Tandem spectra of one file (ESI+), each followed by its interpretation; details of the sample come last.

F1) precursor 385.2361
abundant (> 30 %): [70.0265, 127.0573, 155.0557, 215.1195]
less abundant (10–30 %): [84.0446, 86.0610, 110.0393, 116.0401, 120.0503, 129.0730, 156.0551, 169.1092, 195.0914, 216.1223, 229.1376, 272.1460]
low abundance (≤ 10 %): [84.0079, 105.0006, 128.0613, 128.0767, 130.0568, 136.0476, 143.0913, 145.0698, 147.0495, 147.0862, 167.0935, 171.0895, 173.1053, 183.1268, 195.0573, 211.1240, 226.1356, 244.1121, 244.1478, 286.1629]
Small ions: 156.0551 C9H6N3+, 84.0446 C4H6NO+, 84.0079 C3H2NO2+. Elutes at 2.6 min.

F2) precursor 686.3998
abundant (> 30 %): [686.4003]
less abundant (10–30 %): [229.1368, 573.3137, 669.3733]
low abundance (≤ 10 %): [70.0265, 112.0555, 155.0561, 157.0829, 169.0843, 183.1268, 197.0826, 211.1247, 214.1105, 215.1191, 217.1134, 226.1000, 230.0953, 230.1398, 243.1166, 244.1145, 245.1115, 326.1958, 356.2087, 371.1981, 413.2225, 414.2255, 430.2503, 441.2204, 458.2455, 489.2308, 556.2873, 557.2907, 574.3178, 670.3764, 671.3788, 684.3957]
Precursor loses NH3 to 669.3733. Elutes at 2.9 min.

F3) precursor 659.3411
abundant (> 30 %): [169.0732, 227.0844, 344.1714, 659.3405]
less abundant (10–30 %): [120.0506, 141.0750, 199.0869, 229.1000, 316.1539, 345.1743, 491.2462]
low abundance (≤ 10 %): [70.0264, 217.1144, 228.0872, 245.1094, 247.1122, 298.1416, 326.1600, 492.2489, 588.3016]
Tentative composition C32H47N6O9+. The call may need more than this one scan. Confidence 0.66. Elutes at 3.0 min.
Fragment ions: m/z 659.3405 precursor; m/z 588.3016 C29H42N5O8+; m/z 491.2462 C19H35N6O9+; m/z 316.1539 C18H22NO4+; m/z 247.1122 C18H15O+; m/z 245.1094 C5H17N4O7+; m/z 199.0869 C12H11N2O+; m/z 169.0732 C8H11NO3+•
Chance of each structure for C32H46N6O9 [M+H]+: 0.15 CC(N)C(=O)N1CCCC1C(=O)NC(Cc1ccccc1)C(=O)N1CCCC1C(=O)NC(CCC(=O)O)C(=O)NC(C(=O)O)C(C)C (in silico); 0.85 other

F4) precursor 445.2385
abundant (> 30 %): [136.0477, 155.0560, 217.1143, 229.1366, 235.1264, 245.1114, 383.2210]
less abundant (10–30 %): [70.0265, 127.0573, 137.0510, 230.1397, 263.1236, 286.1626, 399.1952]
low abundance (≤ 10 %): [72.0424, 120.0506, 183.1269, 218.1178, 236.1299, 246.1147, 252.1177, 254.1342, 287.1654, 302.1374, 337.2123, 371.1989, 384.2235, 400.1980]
Likely magnesium adduct ion: MgC17H38N2O8Na+. Confidence 0.53. Elutes at 3.4 min.

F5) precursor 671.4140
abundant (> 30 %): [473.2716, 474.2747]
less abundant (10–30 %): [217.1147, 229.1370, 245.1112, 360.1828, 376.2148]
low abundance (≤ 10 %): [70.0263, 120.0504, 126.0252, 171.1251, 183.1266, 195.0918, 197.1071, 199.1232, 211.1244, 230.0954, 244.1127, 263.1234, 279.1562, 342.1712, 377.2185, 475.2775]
Tentative composition C35H55N6O7+. The call may need more than this one scan. Confidence 0.64. Elutes at 3.5 min.
Fragment ions: m/z 473.2716 C20H37N6O7+; m/z 376.2148 C24H28N2O2+•; m/z 360.1828 C21H22N5O+; m/z 279.1562 C12H19N6O2+; m/z 263.1234 C10H19N2O6+; m/z 245.1112 C8H15N5O4+•; m/z 199.1232 C13H15N2+; m/z 197.1071 C13H13N2+; m/z 195.0918 C13H11N2+

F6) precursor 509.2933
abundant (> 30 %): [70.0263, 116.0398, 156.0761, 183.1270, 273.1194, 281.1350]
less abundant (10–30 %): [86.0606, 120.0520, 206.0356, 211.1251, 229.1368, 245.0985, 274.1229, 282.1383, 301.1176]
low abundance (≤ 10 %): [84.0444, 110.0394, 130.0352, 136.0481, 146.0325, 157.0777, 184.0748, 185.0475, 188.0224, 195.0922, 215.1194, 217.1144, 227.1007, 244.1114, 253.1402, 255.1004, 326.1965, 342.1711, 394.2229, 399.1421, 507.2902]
Small ions: 86.0606 C4H8NO+, 84.0444 C4H6NO+. Elutes at 3.8 min.

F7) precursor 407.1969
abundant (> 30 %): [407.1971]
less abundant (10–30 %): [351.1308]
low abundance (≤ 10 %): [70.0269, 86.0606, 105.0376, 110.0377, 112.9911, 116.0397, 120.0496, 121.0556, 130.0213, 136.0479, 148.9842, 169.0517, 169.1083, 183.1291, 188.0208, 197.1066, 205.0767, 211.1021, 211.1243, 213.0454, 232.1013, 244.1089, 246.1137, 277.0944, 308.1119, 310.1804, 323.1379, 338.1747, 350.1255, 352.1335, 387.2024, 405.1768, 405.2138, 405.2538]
Small ions: 169.1083 C7H13N4O+, 86.0606 C4H8NO+. Elutes at 4.1 min.

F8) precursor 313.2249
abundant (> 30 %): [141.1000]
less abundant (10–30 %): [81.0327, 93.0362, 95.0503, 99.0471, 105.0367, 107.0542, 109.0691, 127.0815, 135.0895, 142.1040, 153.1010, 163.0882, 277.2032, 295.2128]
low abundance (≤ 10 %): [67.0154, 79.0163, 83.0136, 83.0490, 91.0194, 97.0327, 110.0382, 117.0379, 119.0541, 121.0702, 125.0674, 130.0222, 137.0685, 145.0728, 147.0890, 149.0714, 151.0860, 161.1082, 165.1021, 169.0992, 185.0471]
Precursor loses H2O to 295.2128, 2 H2O to 277.2032. Small ions: 165.1021 C9H13N2O+, 83.0490 C5H7O+. Elutes at 4.1 min.

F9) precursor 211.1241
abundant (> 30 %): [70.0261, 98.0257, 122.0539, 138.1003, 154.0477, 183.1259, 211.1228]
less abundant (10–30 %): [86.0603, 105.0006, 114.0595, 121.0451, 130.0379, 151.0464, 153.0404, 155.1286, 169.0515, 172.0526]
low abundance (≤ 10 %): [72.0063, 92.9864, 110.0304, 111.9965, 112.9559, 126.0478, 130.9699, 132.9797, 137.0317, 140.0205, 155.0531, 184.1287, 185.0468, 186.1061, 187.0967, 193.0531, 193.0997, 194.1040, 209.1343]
Unassigned. Elutes at 4.3 min.

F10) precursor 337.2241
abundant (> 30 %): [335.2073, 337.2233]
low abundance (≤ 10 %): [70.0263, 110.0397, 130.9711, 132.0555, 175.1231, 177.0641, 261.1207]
Tentative formulas, best first: C17H29N4O3+ (score 0.25, explains 53%). Elutes at 4.6 min.

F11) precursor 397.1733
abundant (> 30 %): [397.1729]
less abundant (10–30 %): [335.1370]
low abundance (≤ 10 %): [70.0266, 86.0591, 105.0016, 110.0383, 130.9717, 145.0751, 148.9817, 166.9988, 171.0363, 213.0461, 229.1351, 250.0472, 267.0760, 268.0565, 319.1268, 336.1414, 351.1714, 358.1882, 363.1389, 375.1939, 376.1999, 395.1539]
Tentative composition C20H26N2NaO5+. A better scan would help confirm this. Elutes at 4.6 min.

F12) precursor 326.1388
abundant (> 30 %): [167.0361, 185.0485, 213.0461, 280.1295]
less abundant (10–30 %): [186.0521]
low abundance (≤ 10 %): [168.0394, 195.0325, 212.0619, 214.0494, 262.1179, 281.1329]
C19H20NO4+; most likely C19H19NO4 as [M+H]+. No structure assigned. Elutes at 4.7 min.

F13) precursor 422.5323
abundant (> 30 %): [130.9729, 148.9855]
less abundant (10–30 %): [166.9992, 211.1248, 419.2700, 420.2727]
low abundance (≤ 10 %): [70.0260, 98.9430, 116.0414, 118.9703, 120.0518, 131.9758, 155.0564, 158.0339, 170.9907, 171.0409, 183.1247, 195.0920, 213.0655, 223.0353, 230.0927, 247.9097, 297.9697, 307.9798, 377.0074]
Reads as inorganic or metal-containing ion. Confidence 0.80. Elutes at 4.8 min.

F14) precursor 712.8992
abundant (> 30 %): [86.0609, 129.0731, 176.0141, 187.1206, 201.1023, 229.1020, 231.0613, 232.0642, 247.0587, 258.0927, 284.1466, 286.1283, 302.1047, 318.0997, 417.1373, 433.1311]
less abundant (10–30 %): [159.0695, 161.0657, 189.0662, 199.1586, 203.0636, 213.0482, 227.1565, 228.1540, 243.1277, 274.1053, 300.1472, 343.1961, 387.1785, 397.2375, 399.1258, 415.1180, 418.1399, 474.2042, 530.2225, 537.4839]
Unknown. Elutes at 5.1 min.

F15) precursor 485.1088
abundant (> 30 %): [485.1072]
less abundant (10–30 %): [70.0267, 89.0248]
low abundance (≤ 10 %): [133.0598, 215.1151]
Reads as siloxane background ion. A better scan would help confirm this. Confidence 0.93. Elutes at 5.8 min.

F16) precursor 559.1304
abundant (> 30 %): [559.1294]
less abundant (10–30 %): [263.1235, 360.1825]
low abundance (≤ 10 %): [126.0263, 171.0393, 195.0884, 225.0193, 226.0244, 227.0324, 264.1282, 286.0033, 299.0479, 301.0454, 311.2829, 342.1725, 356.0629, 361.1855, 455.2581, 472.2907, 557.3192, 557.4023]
Tentative composition C26H25ClN6NaO3S+. A better scan would help confirm this. Elutes at 6.3 min.

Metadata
Source: Staphylococcus sp.
Acquired on: impact HD
Preparation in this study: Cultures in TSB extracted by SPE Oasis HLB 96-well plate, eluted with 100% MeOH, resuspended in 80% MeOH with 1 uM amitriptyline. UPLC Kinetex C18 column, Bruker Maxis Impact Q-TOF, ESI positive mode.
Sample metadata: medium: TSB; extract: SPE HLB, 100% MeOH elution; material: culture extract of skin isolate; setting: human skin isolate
Study: Human Skin Microbiome Isolates
MassIVE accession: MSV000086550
